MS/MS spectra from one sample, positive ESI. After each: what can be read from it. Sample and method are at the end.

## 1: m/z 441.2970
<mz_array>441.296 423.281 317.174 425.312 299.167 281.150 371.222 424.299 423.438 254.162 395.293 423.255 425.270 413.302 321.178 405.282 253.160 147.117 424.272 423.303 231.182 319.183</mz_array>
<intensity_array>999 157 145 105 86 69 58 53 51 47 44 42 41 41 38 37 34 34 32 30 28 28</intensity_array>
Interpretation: Mass differences fit CO to 413.302, CH2O2 to 395.293. Small ions: 147.117 C11H15+. RT 379 s.

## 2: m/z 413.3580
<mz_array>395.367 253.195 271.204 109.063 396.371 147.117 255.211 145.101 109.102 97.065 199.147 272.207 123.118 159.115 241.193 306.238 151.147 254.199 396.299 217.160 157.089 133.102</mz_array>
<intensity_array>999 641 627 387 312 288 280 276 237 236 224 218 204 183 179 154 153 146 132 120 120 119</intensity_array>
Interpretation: Small ions: 147.117 C11H15+, 145.101 C11H13+, 133.102 C10H13+, 123.118 C9H15+, 97.065 C6H9O+. RT 379 s.

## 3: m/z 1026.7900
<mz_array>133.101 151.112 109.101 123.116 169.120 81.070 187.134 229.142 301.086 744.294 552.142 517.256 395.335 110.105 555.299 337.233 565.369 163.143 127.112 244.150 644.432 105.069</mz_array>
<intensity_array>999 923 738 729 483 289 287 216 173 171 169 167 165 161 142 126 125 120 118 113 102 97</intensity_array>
<label>"C10H13+" "C10H15O+" "C8H13+" "C9H15+" "" "C6H9+" "C10H19O3+" "" "C20H13O3+" "" "" "" "" "" "" "" "C35H52NO3P+•" "" "C8H15O+" "" "C34H63NO8P+" "C8H9+"</label>
Interpretation: Tentative composition C62H109NO8P+. Likely class: Glycerophospholipids. Confidence 0.57. RT 380 s.

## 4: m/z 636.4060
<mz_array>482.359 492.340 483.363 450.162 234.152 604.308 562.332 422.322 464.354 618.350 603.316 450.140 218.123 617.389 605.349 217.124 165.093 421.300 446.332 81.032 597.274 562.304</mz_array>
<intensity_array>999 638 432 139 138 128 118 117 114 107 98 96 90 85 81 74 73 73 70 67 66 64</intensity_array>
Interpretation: Formula candidates: C34H58N3O6S+, score 0.11. RT 381 s.

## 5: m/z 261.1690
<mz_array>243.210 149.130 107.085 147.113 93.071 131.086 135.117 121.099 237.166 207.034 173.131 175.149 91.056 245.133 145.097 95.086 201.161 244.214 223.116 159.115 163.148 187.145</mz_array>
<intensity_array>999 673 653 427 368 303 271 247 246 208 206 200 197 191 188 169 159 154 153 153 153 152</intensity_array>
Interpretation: Small ions: 135.117 C10H15+, 131.086 C10H11+, 95.086 C7H11+. RT 382 s.

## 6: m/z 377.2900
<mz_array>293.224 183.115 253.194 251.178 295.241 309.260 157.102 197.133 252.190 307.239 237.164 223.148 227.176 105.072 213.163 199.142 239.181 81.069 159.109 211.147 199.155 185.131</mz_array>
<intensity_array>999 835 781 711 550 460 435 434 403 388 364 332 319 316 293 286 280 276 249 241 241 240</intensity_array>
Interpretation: Small ions: 157.102 C12H13+, 81.069 C6H9+. RT 383 s.

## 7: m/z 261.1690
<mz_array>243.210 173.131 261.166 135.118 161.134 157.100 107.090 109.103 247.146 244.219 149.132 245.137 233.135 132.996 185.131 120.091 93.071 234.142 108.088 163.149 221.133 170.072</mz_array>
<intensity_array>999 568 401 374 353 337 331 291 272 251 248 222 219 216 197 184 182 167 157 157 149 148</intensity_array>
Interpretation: Small ions: 163.149 C12H19+, 135.118 C10H15+. RT 383 s.

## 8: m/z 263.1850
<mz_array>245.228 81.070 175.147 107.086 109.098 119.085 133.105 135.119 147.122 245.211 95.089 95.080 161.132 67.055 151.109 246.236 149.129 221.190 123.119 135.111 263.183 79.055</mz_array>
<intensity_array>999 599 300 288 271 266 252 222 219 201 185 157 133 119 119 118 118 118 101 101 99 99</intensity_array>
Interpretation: Small ions: 107.086 C8H11+, 81.070 C6H9+, 79.055 C6H7+, 67.055 C5H7+. RT 386 s.

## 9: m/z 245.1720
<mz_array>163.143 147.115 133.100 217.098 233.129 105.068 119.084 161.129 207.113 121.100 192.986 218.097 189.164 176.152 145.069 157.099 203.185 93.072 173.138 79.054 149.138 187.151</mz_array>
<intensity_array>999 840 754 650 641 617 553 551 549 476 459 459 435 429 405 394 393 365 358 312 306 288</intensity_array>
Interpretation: No annotation. RT 387 s.

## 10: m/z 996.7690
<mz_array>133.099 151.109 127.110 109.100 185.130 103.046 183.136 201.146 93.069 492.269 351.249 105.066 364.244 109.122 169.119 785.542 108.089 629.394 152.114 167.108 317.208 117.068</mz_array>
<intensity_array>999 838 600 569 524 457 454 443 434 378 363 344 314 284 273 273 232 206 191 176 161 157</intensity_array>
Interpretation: Small ions: 167.108 C10H15O2+, 105.066 C3H9N2O2+. RT 387 s.

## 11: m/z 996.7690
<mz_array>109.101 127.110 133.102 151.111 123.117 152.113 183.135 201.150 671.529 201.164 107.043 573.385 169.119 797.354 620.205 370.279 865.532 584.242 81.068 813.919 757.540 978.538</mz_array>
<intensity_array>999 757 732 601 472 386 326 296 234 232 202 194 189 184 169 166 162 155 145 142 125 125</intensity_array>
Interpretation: Small ions: 133.102 C10H13+, 123.117 C9H15+, 109.101 C8H13+. RT 388 s.

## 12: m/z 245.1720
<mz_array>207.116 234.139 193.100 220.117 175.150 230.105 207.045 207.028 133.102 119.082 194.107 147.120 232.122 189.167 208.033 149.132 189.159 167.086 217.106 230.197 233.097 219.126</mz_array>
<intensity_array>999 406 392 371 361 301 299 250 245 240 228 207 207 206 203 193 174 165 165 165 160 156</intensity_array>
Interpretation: Unassigned. RT 388 s.

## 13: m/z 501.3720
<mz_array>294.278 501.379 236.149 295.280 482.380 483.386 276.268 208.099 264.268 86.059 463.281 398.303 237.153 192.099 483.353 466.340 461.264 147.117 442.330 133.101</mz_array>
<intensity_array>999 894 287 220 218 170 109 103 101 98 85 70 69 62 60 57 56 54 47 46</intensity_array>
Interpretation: Small ions: 147.117 C11H15+, 86.059 C4H8NO+. RT 390 s.

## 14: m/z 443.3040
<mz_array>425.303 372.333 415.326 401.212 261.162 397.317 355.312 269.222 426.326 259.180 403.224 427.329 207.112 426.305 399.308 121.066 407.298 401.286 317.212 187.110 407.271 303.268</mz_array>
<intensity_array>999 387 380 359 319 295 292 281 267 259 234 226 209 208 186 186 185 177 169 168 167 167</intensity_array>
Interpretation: Reads as siloxane background ion. A better scan would help confirm this. Confidence 0.86. RT 390 s.

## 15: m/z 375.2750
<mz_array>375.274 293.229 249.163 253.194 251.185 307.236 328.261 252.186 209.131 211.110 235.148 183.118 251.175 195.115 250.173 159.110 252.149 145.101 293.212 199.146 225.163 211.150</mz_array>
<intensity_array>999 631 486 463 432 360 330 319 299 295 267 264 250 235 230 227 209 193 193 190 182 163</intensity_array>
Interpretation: Small ions: 145.101 C11H13+. RT 390 s.

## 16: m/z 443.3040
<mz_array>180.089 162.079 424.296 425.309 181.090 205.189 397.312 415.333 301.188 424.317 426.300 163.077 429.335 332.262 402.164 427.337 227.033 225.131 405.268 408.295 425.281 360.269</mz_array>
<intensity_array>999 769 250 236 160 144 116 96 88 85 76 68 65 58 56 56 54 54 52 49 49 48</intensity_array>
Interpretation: Reads as siloxane background ion. A better scan would help confirm this. Confidence 0.87. RT 391 s.

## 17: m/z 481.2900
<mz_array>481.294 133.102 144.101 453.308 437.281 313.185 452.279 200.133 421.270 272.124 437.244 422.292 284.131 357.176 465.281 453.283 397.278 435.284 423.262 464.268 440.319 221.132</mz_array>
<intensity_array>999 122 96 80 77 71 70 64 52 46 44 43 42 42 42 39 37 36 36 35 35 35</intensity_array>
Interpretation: Mass differences fit CH2O2 to 435.284, C2H4O2 to 421.270. Small ions: 133.102 C10H13+. RT 391 s.

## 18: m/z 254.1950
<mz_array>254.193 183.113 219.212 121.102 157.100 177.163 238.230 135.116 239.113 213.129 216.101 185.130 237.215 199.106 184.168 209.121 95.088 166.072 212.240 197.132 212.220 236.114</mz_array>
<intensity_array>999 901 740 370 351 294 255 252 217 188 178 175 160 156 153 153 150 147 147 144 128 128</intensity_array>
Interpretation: Small ions: 135.116 C10H15+, 121.102 C9H13+. RT 392 s.

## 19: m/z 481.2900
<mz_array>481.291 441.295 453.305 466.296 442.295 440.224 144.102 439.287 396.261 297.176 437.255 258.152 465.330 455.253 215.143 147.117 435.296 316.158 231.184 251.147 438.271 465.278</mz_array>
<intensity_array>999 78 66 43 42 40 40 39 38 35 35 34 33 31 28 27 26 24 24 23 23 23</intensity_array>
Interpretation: Small ions: 147.117 C11H15+, 144.102 C7H14NO2+. RT 392 s.

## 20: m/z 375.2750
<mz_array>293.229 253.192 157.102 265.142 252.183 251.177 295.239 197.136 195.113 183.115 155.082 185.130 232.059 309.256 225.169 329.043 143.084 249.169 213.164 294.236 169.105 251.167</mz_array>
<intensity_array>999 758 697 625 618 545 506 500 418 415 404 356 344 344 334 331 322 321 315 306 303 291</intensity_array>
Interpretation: Small ions: 157.102 C12H13+, 155.082 C7H11N2O2+. RT 392 s.

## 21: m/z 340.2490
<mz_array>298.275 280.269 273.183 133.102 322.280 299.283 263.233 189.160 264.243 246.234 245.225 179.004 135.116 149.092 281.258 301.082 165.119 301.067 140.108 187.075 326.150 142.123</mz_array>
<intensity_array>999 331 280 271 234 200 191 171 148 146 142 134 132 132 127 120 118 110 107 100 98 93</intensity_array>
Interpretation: Tentative composition C19H34NO4+. RT 393 s.

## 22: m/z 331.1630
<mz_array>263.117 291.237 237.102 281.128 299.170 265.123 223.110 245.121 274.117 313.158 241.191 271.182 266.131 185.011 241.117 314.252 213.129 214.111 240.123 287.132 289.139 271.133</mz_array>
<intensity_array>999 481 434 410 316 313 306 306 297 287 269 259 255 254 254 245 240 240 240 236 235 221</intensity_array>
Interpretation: Unassigned. RT 393 s.

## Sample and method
Organism or sample type: Lecanicillium psalliotae
Acquired on: Xevo TQ MS
Strain: H35
Medium: oats
Data set: L psaliote H35 pure compared on three substrates
Tags: Hyperparasite fungi
Repository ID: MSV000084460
